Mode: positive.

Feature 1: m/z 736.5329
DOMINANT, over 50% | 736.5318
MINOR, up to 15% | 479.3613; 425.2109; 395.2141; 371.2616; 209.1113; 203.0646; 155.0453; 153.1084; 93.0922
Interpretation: Composition C40H75NNaO9+; not identified further. This ion alone may not settle the call. Eluted at 563 s.

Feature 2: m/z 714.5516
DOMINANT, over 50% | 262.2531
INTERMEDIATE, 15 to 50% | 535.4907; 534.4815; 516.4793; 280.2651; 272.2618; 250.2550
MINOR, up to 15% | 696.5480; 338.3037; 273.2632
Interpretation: Tentatively the lipid HexCer 34:2;O3 (C40H75NO9, [M+H]+). Eluted at 562 s.
Peak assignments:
- m/z 250.2550 C17H32N+
- m/z 262.2531 C18H32N+
- m/z 280.2651 C18H34NO+
- m/z 338.3037 C21H40NO2+
- m/z 516.4793 C34H62NO2+
- m/z 535.4907 C38H63O+

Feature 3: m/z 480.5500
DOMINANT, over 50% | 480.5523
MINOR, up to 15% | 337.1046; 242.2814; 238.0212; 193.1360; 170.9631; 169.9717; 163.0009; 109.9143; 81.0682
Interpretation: Ion formula probably C33H70N+. This scan alone may not settle the call. Eluted at 565 s.

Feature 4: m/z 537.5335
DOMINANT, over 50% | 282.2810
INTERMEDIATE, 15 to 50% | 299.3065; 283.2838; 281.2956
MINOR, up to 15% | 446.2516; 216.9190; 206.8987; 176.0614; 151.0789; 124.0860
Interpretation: Ion formula probably C34H69N2O2+. Eluted at 727 s.
Peak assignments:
- m/z 281.2956 C18H37N2+
- m/z 282.2810 C18H36NO+
- m/z 299.3065 C18H39N2O+
Ranked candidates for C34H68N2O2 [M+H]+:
- N-[2-(hexadecanoylamino)ethyl]hexadecanamide, CCCCCCCCCCCCCCCC(=O)NCCNC(=O)CCCCCCCCCCCCCCC 29%
- not listed 71%

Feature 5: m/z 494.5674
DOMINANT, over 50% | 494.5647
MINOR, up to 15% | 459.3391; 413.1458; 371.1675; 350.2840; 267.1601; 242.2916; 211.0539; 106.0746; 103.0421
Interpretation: Ion formula probably C34H72N+. This scan alone may not settle the call. Eluted at 614 s.

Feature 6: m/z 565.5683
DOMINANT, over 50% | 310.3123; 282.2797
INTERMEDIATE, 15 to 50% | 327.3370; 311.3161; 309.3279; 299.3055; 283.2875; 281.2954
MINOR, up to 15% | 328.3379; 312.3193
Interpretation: Likely N-[2-(hexadecanoylamino)ethyl]octadecanamide, CCCCCCCCCCCCCCCCCC(=O)NCCNC(=O)CCCCCCCCCCCCCCC or a close isomer (C36H72N2O2, [M+H]+). Eluted at 631 s.
Peak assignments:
- m/z 281.2954 C18H37N2+
- m/z 282.2797 C18H36NO+
- m/z 299.3055 C18H39N2O+
- m/z 309.3279 C20H41N2+
- m/z 310.3123 C20H40NO+
- m/z 327.3370 C20H43N2O+
Ranked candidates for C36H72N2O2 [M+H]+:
- N-[2-(hexadecanoylamino)ethyl]octadecanamide, CCCCCCCCCCCCCCCCCC(=O)NCCNC(=O)CCCCCCCCCCCCCCC 70%
- not listed 30%

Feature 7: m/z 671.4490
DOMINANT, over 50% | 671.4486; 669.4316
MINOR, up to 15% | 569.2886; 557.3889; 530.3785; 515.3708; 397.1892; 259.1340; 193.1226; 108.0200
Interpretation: No confident match or formula. Eluted at 534 s.

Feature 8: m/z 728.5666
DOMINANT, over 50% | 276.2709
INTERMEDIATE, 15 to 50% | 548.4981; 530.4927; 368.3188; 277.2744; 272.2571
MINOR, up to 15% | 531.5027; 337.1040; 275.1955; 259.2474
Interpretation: Composition C41H78NO9+; not identified further. Eluted at 576 s.

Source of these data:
Source: Porites
Mass spectrometer: maXis
Study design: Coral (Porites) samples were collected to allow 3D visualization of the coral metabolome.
Sample: material: coral tissue
Dataset: 3D Coral Metabolomics
